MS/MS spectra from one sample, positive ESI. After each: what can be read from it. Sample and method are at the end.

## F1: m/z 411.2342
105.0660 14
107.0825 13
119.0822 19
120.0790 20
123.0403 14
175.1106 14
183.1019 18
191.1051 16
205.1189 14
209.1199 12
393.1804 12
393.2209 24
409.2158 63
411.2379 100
Small ions: 105.0660 C3H9N2O2+. RT = 3.6 min

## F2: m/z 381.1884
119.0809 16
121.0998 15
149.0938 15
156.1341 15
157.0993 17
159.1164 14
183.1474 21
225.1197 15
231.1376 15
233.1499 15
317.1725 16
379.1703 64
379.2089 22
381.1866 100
Neutral losses: CH2O2 + H2O to 317.1725. Small ions: 159.1164 C12H15+, 119.0809 C4H11N2O2+. RT = 3.6 min

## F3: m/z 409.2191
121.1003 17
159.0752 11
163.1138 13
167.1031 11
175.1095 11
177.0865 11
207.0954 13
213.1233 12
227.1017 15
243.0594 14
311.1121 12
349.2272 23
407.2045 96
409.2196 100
Best ion formula, uncertain: C20H34NaO7+. This scan alone may not settle the call. RT = 3.7 min

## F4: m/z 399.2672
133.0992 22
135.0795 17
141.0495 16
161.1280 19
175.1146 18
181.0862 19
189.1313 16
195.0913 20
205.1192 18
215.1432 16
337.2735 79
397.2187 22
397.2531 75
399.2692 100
Ranked ion formulas (unconfirmed): C21H39N2O3S+ (score 0.27, explains 68%). RT = 3.7 min

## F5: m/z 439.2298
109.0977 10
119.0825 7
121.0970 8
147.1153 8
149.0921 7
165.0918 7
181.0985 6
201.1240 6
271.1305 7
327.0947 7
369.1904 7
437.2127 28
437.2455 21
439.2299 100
Best ion formula, uncertain: C21H36NaO8+. RT = 3.7 min

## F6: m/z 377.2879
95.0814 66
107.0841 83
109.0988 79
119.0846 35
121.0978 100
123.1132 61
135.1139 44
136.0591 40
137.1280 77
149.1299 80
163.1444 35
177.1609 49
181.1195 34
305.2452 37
Not annotated. RT = 3.7 min

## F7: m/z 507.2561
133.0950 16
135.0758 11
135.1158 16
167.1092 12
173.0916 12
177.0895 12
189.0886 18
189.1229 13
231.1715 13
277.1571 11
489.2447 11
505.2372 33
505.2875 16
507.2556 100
Best ion formula, uncertain: C27H39O9+. This scan alone may not settle the call. Much of the strong signal is not assigned to this ion. RT = 3.7 min

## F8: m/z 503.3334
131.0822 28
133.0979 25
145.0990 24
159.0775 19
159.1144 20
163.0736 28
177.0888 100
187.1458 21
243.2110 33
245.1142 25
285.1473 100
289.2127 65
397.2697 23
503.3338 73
Best ion formula, uncertain: C30H47O6+. This scan alone may not settle the call. Much of the strong signal is not assigned to this ion. RT = 3.8 min

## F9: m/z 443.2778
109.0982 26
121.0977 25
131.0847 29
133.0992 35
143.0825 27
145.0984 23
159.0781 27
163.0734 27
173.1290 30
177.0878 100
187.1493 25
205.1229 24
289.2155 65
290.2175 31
Best ion formula, uncertain: C27H39O5+. This scan alone may not settle the call. Much of the strong signal is not assigned to this ion. RT = 3.8 min

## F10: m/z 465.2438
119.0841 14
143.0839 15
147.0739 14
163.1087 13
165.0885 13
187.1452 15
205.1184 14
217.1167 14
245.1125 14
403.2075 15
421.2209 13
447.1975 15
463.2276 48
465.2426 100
Best ion formula, uncertain: C23H38NaO8+. This scan alone may not settle the call. RT = 3.8 min

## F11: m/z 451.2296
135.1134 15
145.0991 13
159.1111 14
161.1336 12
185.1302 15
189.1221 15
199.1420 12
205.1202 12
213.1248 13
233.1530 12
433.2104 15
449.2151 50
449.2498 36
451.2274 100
Best ion formula, uncertain: C22H36NaO8+. RT = 3.9 min

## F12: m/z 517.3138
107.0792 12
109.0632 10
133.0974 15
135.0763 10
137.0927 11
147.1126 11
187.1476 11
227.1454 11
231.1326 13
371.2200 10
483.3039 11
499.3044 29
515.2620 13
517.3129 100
Best ion formula, uncertain: C30H45O7+. This scan alone may not settle the call. RT = 3.9 min

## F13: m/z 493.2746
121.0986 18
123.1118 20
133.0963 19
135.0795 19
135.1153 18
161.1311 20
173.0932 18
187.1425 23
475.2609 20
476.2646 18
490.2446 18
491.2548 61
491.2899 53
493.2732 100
Small ions: 133.0963 C5H13N2O2+. RT = 3.9 min

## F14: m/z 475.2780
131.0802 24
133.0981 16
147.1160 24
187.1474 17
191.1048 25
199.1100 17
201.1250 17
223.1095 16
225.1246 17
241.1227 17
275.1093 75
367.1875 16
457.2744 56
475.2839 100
Small ions: 147.1160 C11H15+. RT = 3.9 min

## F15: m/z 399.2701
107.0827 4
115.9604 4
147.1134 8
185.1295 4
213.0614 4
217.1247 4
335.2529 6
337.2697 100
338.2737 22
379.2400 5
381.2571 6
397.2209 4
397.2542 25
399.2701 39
Best ion formula, uncertain: C20H40NaO6+. This scan alone may not settle the call. RT = 4.0 min.
Fragment ions: m/z 399.2701 precursor; m/z 337.2697 C19H38NaO3+ (loss of CH2O3)

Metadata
Source: Atta texana
Instrument: maXis
Study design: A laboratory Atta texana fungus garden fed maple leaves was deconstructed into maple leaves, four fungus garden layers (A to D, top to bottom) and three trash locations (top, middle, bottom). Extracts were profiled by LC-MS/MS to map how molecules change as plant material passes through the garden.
Material: fungus garden
Extract: dichloromethane-methanol (2:1)
Method: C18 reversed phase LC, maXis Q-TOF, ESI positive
Setting: fungus garden layer C
Title: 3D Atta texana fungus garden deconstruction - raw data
